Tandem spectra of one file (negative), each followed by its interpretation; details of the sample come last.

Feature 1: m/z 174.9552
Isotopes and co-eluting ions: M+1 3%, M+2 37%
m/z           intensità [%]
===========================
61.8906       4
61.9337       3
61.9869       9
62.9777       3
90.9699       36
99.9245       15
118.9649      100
Reads as inorganic or metal-containing ion. Observed at 1.0 min. Collision energy 60.

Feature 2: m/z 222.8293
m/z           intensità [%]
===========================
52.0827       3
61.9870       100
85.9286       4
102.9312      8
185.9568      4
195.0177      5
Reads as inorganic or metal-containing ion. A better scan would help confirm this. Observed at 1.0 min. Collision energy 60.

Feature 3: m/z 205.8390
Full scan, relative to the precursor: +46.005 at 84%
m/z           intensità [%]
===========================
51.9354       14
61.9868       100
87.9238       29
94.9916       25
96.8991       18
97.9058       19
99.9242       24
Reads as inorganic or metal-containing ion. Observed at 1.0 min. Collision energy 60.

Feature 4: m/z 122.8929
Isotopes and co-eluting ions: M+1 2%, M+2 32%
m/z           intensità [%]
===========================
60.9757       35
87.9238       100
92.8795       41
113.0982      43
Reads as inorganic or metal-containing ion. Observed at 1.1 min. Collision energy 60.

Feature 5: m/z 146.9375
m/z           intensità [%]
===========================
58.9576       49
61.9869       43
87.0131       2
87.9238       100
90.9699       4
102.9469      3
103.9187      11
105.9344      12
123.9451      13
Reads as inorganic or metal-containing ion. The spectrum may be mixed. Observed at 1.1 min. Collision energy 60.

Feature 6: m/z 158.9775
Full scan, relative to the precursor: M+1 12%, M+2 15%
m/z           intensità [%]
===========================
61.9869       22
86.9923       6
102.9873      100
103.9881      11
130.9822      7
Reads as inorganic or metal-containing ion. Observed at 1.1 min. Collision energy 60.

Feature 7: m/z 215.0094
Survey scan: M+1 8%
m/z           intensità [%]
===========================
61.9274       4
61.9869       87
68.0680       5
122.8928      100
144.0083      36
Reads as inorganic or metal-containing ion. Observed at 1.2 min. Collision energy 60.

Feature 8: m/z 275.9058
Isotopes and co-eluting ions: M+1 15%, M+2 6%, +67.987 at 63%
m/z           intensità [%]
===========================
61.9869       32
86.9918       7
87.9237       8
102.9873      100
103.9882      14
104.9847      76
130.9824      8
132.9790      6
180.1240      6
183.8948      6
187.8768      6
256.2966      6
Reads as inorganic or metal-containing ion. Observed at 1.3 min. Collision energy 60.

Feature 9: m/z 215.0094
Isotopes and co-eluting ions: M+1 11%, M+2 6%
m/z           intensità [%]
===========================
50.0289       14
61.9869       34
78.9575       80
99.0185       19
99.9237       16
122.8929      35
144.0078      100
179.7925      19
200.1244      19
Reads as inorganic or metal-containing ion. Observed at 1.4 min. Collision energy 60.

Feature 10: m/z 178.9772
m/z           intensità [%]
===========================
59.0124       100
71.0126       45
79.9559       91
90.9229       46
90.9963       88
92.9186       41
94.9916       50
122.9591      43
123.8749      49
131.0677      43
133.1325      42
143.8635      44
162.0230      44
Reads as inorganic or metal-containing ion. A better scan would help confirm this. The spectrum may be mixed. Observed at 1.5 min. Collision energy 60.

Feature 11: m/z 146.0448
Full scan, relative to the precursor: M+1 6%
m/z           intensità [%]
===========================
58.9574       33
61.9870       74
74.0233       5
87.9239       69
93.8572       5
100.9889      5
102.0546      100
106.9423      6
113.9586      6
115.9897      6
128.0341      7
Best ion formula, uncertain: C5H8NO4-. Observed at 1.5 min. Collision energy 60.

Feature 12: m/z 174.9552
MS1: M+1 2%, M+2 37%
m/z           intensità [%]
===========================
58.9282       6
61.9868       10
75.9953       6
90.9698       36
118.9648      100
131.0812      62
Reads as inorganic or metal-containing ion. Observed at 1.6 min. Collision energy 60.

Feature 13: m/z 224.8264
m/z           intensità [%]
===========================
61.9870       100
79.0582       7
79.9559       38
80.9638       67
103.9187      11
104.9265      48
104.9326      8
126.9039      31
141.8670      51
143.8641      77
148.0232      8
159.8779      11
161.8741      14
Reads as inorganic or metal-containing ion. Observed at 1.6 min. Collision energy 60.

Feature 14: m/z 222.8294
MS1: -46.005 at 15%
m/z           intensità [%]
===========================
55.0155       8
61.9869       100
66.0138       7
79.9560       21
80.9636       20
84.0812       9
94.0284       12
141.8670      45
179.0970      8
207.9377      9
Reads as inorganic or metal-containing ion. Observed at 1.6 min. Collision energy 60.

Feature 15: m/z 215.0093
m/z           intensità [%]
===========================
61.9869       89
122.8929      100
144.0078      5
Reads as inorganic or metal-containing ion. The spectrum may be mixed. Observed at 1.6 min. Collision energy 60.

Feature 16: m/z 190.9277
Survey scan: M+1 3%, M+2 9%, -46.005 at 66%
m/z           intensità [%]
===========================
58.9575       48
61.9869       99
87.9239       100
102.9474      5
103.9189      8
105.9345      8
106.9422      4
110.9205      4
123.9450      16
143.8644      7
Reads as inorganic or metal-containing ion. Observed at 1.7 min. Collision energy 60.

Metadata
Organism: Rattus norvegicus
Mass spectrometer: Thermo Q Exactive Orbitrap
Treatment: Rhododendron molle extract
Health: CCl4-induced liver fibrosis
Time: 2 weeks
Material: feces
Dose: 0.07875 g/kg body weight
This injection: chromatography: Reversed phase; ACQUITY UPLC HSS T3 (100 x 2.1mm, 1.8um)
Title: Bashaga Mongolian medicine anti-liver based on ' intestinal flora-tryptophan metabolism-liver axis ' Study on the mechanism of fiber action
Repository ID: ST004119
